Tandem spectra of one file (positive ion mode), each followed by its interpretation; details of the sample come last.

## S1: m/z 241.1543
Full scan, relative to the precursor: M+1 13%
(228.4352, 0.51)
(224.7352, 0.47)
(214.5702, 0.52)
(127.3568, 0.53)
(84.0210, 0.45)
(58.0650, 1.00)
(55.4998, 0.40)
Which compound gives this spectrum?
Ion formula C12H21N2O3+; adduct and structure open. This scan alone may not settle the call. Some main peaks are unassigned, so the spectrum may be mixed. Retention 5.8 min. CE 50.

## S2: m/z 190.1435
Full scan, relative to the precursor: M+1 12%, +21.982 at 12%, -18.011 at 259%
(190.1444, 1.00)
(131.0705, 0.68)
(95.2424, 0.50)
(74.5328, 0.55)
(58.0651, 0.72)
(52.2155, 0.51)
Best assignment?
Likely formula C9H19NO3 ([M+H]+, ion C9H20NO3+). Retention 5.8 min. CE 50.

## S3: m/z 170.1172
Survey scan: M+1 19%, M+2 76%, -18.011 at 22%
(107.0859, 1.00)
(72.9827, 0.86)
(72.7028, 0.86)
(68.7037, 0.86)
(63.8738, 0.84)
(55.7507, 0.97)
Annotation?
Ion formula C9H16NO2+; adduct and structure open. This scan alone may not settle the call. Some main peaks are unassigned, so the spectrum may be mixed. Retention 5.8 min. CE 50.

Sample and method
Mass spectrometer: Thermo Orbitrap Exploris 240
Run type: pooled QC
Run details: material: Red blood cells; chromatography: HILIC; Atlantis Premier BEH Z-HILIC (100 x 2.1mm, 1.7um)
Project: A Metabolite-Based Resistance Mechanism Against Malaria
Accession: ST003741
